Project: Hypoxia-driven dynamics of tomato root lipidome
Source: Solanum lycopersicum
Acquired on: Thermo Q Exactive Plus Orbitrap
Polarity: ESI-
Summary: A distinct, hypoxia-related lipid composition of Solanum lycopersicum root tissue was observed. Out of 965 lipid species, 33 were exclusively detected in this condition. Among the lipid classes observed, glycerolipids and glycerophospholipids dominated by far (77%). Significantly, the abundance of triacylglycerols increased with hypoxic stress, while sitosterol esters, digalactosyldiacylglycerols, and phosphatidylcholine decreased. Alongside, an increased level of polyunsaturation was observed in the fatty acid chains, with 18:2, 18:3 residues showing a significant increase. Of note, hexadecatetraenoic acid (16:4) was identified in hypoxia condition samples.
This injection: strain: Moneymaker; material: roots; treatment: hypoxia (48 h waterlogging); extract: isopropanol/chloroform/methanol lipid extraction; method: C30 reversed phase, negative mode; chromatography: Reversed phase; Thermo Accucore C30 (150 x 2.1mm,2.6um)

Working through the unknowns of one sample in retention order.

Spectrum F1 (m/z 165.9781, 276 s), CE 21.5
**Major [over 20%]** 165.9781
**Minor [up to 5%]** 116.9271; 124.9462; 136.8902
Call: Reads as inorganic or metal-containing ion. A better scan would help confirm this.

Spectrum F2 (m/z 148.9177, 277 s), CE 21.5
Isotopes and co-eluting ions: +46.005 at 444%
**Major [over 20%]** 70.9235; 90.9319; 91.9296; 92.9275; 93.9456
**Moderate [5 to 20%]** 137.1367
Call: Reads as inorganic or metal-containing ion.

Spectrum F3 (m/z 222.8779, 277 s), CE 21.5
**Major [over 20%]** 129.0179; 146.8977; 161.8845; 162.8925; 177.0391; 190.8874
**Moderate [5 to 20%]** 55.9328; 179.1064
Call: Reads as inorganic or metal-containing ion.

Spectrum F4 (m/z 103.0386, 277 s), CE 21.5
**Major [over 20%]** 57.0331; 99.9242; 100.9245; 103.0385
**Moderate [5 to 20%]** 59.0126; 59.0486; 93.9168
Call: Mass differences fit CH2O2 to 57.0331. The spectrum may be mixed.

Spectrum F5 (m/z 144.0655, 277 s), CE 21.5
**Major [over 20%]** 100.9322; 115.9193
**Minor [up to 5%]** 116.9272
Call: Reads as inorganic or metal-containing ion.

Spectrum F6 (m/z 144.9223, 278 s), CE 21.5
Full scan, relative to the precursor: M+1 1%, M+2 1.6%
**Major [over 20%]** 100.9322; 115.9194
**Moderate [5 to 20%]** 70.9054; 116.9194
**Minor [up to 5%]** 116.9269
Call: Reads as inorganic or metal-containing ion.

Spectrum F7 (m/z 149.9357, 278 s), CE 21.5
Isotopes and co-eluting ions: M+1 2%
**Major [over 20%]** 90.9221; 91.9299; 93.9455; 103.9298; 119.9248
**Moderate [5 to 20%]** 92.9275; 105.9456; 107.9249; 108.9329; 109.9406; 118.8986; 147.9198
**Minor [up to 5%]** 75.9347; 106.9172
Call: Reads as inorganic or metal-containing ion.

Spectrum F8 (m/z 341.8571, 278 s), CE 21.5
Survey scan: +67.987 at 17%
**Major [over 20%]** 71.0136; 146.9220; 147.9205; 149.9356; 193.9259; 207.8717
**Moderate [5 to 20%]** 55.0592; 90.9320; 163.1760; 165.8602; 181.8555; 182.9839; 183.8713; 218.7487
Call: Reads as inorganic or metal-containing ion.

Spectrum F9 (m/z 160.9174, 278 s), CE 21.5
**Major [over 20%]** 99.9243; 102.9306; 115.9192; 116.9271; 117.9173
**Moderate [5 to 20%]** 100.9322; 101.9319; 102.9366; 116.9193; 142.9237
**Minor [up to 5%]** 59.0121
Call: Reads as inorganic or metal-containing ion. The spectrum may be mixed.

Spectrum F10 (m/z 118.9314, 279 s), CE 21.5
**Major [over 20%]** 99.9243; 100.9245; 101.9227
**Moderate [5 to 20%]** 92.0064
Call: Reads as inorganic or metal-containing ion. The spectrum may be mixed.

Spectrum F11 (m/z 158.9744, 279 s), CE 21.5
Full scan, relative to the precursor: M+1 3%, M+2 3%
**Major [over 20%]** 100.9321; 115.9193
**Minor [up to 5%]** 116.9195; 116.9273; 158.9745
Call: Reads as inorganic or metal-containing ion.

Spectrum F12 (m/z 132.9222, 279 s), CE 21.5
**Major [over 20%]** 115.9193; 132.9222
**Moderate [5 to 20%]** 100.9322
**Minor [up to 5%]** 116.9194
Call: Reads as inorganic or metal-containing ion. A better scan would help confirm this.

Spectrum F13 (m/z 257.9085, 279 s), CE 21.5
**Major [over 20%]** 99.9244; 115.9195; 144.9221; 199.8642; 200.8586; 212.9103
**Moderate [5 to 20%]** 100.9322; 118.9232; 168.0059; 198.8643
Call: Reads as inorganic or metal-containing ion.

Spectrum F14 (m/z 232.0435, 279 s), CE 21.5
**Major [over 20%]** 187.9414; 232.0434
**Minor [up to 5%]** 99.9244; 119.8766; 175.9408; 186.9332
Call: Reads as inorganic or metal-containing ion.

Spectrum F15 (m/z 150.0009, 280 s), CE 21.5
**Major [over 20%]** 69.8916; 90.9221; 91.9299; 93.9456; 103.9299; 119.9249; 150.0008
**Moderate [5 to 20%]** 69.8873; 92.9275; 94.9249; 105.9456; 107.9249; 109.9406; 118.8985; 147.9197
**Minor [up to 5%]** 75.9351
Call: Reads as inorganic or metal-containing ion. The spectrum may be mixed.

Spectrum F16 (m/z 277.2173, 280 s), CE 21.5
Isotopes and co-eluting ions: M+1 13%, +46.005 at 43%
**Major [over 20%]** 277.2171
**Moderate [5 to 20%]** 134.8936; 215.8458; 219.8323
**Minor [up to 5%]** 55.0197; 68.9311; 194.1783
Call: Tentative composition C18H29O2-.
